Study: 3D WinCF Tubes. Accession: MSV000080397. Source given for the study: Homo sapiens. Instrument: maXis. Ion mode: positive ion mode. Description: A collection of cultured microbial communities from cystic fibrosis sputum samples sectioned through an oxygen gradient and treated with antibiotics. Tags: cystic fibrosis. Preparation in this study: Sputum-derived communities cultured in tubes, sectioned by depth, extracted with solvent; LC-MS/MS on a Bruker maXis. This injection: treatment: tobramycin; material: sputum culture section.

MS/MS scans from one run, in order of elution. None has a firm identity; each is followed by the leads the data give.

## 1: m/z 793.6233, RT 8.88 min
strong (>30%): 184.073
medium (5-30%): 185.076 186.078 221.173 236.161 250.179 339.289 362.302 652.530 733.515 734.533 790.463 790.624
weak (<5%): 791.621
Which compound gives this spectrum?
Tentative composition C46H86N2O6P+. Estimated probability 0.57.
Fragment ions: m/z 184.073 C5H15NO4P+ | m/z 250.179 C15H24NO2+ | m/z 362.302 C23H40NO2+

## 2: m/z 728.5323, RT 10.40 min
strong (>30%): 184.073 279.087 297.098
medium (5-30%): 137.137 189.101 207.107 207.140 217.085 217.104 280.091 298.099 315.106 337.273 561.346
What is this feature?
No formula scored well. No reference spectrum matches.

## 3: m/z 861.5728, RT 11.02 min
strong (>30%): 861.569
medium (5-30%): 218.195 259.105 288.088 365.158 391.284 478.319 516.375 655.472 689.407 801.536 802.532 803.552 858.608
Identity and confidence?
A weak lead: PC 40:9;O, C48H78NO9P, [M+NH4]+. Estimated probability 0.57.
Fragment ions: m/z 801.536 C47H78O8P+ | m/z 802.532 C46H77NO8P+ | m/z 803.552 C47H80O8P+ | m/z 861.569 precursor

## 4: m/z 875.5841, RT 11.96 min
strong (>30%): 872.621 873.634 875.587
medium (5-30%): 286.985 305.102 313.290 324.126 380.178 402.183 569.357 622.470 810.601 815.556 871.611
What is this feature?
Precursor loses C2H4O2 to 815.556. No formula scored well. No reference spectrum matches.

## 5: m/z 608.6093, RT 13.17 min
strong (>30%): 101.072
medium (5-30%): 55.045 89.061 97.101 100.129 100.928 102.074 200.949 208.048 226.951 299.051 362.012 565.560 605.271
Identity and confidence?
By mass alone: 101.072 C4H9N2O+, 97.101 C7H13+. No formula scored well. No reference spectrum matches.
